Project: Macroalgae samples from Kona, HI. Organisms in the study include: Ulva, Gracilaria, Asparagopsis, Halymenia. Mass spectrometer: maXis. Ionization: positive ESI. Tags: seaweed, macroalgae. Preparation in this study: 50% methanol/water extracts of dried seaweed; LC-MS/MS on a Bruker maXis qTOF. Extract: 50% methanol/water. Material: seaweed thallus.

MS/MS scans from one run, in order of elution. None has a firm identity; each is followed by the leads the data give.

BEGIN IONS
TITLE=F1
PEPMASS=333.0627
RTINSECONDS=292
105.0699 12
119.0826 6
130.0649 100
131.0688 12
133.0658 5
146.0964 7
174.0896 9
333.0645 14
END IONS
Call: Likely Sulfadimethoxine, COc1cc(NS(=O)(=O)c2ccc(N)cc2)nc(OC)n1 (C12H14N4O4S, [M+Na]+). Another ion of the same compound would help confirm this.
Peak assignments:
  105.0699 = C8H9+
  130.0649 = C9H8N+
  146.0964 = C10H12N+
  174.0896 = C9H13NNaO+
  333.0645 = C12H14N4NaO4S+ (precursor)

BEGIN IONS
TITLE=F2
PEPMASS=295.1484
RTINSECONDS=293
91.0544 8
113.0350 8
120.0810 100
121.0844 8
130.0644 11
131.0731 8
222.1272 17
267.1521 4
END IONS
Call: Small ions: 120.0810 C8H10N+, 113.0350 C4H5N2O2+, 91.0544 C7H7+. No formula scored well. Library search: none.

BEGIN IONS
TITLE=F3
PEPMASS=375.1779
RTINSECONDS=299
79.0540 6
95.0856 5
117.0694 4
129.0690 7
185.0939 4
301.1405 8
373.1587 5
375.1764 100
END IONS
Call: Best ion formula, uncertain: C19H28NaO6+.
Peak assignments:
  79.0540 = C6H7+
  95.0856 = C7H11+
  117.0694 = C9H9+
  129.0690 = C10H9+
  185.0939 = C11H14NaO+
  301.1405 = C16H22NaO4+
  375.1764 = C19H28NaO6+ (precursor)

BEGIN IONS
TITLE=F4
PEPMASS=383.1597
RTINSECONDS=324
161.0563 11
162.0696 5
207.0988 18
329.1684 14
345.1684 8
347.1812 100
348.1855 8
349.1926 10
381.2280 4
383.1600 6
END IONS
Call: Best ion formula, uncertain: C18H29ClNaO5+.

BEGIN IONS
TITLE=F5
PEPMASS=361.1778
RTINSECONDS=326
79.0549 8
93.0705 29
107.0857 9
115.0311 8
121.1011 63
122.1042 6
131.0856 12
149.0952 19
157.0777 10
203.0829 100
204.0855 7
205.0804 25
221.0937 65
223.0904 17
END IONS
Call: Small ions: 131.0856 C10H11+, 121.1011 C9H13+, 107.0857 C8H11+, 93.0705 C7H9+, 79.0549 C6H7+. No formula scored well. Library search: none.

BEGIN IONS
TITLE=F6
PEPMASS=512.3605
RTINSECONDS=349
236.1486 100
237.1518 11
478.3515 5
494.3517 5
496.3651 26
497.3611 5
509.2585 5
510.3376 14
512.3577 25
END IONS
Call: Formula candidates: C28H50NO7+ 0.44. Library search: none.

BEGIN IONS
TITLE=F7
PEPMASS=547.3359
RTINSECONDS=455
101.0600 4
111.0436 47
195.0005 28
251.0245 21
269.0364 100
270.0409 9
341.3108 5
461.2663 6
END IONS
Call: Formula candidates: C28H48N2NaO7+ 0.15. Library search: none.

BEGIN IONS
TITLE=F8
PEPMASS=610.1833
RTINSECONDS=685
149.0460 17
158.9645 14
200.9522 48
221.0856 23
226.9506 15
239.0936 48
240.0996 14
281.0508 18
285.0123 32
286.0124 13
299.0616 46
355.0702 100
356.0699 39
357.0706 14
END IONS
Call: Small ions: 149.0460 C6H5N4O+. No formula scored well. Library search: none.

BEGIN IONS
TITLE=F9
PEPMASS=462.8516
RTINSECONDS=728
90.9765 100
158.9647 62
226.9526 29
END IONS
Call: Likely salt cluster ion: C4H8O10Cl2Na6K+.
